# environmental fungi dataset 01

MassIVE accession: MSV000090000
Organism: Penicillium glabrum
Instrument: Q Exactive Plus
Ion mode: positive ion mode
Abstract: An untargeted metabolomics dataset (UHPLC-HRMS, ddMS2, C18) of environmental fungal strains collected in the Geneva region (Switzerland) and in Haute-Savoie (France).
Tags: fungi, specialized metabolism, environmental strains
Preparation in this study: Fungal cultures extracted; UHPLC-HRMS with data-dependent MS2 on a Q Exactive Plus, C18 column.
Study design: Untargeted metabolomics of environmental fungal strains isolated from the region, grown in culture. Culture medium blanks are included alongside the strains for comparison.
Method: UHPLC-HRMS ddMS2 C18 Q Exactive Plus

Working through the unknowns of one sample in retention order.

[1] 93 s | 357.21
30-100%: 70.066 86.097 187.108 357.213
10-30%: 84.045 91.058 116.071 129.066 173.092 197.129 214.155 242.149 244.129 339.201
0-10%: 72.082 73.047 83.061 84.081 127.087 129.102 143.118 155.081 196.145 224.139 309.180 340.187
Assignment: By mass alone: 173.092 C7H13N2O3+, 155.081 C7H11N2O2+, 129.066 C5H9N2O2+, 127.087 C6H11N2O+, 116.071 C5H10NO2+, 86.097 C5H12N+, 84.081 C5H10N+.

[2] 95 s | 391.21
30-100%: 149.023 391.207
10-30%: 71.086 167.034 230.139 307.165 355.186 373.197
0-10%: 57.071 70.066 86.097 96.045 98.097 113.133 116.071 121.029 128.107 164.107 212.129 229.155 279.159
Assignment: By mass alone: 116.071 C5H10NO2+. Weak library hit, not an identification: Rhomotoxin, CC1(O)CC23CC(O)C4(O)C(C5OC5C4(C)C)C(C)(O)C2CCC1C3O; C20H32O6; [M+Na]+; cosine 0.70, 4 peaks.

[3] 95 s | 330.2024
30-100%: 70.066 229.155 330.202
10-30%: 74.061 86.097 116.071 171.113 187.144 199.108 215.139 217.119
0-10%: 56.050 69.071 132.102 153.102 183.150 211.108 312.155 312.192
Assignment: By mass alone: 171.113 C8H15N2O2+, 116.071 C5H10NO2+, 86.097 C5H12N+.

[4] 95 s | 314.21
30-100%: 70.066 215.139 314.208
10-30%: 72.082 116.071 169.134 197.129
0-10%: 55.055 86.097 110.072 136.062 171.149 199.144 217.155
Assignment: By mass alone: 116.071 C5H10NO2+.

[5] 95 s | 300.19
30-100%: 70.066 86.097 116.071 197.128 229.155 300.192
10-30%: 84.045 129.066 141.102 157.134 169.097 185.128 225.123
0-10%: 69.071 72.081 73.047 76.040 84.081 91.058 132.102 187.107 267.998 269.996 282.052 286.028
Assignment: By mass alone: 169.097 C8H13N2O2+, 157.134 C8H17N2O+, 141.102 C7H13N2O+, 116.071 C5H10NO2+, 86.097 C5H12N+.

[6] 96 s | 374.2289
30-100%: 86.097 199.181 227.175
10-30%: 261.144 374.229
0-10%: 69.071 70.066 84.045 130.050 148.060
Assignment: By mass alone: 148.060 C5H10NO4+, 86.097 C5H12N+.

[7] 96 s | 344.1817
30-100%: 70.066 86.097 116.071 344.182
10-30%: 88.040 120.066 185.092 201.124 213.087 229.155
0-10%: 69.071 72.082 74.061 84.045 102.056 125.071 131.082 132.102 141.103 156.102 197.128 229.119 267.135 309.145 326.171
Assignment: By mass alone: 120.066 C4H10NO3+, 116.071 C5H10NO2+, 88.040 C3H6NO2+.

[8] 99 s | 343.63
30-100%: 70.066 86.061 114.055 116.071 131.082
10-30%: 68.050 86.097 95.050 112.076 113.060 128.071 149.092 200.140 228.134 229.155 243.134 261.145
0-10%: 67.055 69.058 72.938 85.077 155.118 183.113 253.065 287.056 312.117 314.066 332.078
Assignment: By mass alone: 131.082 C5H11N2O2+, 128.071 C6H10NO2+, 116.071 C5H10NO2+, 114.055 C5H8NO2+, 113.060 C6H9O2+, 112.076 C6H10NO+, 95.050 C6H7O+.

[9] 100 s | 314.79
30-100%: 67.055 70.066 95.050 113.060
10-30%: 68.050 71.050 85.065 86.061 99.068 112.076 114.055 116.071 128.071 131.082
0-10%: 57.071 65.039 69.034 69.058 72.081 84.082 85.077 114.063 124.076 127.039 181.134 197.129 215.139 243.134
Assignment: By mass alone: 114.055 C5H8NO2+, 113.060 C6H9O2+, 112.076 C6H10NO+, 95.050 C6H7O+.

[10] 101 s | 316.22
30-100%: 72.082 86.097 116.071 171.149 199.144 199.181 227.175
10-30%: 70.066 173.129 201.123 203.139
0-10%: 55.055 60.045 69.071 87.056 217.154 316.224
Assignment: By mass alone: 116.071 C5H10NO2+, 86.097 C5H12N+.

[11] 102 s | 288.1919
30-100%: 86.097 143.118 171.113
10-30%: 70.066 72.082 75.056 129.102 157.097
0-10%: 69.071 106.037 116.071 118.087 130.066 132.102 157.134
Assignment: By mass alone: 171.113 C8H15N2O2+, 157.097 C7H13N2O2+, 143.118 C7H15N2O+, 132.102 C6H14NO2+, 129.102 C6H13N2O+, 118.087 C5H12NO2+.

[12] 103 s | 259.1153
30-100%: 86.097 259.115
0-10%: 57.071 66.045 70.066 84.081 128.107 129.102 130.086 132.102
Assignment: By mass alone: 128.107 C7H14NO+, 86.097 C5H12N+.

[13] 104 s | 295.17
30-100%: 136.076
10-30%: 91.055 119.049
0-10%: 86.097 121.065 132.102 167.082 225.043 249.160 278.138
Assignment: By mass alone: 91.055 C7H7+.

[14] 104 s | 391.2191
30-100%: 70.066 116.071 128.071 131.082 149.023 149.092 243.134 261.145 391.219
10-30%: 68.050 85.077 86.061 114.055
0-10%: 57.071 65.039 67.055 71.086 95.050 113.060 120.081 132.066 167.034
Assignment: By mass alone: 149.092 C5H13N2O3+, 131.082 C5H11N2O2+, 128.071 C6H10NO2+, 116.071 C5H10NO2+, 114.055 C5H8NO2+, 113.060 C6H9O2+, 86.061 C4H8NO+.

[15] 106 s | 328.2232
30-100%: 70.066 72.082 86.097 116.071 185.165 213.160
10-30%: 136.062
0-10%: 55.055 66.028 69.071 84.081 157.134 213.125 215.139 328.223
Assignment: By mass alone: 136.062 C5H6N5+, 116.071 C5H10NO2+.
